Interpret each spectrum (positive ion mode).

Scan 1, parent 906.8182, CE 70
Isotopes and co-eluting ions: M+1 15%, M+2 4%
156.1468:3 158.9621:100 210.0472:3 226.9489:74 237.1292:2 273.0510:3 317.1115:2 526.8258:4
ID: Reads as salt cluster ion (C13H9O22F6Na12+). Retention 6.1 min.

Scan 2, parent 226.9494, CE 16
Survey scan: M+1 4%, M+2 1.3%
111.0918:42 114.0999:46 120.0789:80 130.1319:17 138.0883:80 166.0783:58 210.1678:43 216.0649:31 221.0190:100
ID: No annotation. Retention 6.1 min.

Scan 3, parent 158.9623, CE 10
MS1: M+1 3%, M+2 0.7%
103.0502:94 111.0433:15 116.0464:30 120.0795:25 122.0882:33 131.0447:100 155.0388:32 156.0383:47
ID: Unknown. Retention 6.1 min.

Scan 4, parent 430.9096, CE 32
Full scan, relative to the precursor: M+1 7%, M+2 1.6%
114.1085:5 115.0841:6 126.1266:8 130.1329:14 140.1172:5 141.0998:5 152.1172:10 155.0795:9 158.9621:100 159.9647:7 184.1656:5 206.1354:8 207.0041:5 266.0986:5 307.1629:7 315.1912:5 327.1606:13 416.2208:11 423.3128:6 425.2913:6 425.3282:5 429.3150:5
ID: By mass alone: 130.1329 C6H16N3+, 126.1266 C8H16N+. Retention 6.1 min.

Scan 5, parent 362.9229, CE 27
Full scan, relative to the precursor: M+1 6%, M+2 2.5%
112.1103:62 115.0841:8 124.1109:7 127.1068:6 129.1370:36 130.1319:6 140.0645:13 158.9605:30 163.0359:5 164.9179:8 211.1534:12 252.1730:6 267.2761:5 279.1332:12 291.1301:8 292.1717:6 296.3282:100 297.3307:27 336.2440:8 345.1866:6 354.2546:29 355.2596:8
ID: By mass alone: 130.1319 C6H16N3+, 129.1370 C7H17N2+, 124.1109 C8H14N+, 112.1103 C7H14N+. Retention 6.1 min.

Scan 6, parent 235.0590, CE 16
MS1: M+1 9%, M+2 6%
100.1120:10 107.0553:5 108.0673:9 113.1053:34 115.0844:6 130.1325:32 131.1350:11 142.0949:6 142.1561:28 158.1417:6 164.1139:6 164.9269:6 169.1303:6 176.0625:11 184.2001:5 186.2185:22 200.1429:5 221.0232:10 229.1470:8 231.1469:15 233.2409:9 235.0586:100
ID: Not annotated. Retention 6.1 min.

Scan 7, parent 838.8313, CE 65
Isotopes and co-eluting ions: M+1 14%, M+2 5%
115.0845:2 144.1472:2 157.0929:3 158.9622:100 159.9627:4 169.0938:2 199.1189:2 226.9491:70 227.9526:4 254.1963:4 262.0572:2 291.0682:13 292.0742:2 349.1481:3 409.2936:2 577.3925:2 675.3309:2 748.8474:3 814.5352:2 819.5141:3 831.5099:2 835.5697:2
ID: Reads as salt cluster ion (C12O12F18Na7+). A better scan would help confirm this. Retention 6.2 min.

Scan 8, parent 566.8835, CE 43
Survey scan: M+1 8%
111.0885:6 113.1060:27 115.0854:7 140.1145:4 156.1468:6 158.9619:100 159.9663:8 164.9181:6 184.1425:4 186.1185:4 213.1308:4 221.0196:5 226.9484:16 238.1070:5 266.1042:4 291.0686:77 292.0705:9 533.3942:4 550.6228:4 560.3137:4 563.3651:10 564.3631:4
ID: By mass alone: 115.0854 C5H11N2O+, 113.1060 C6H13N2+. Retention 6.2 min.

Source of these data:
Organism: Homo sapiens
Instrument: Agilent 6550 QTOF
Run details: method: HILIC positive mode; material: follicular fluid; fertility status: Control; sample source: Follicular fluid
Dataset: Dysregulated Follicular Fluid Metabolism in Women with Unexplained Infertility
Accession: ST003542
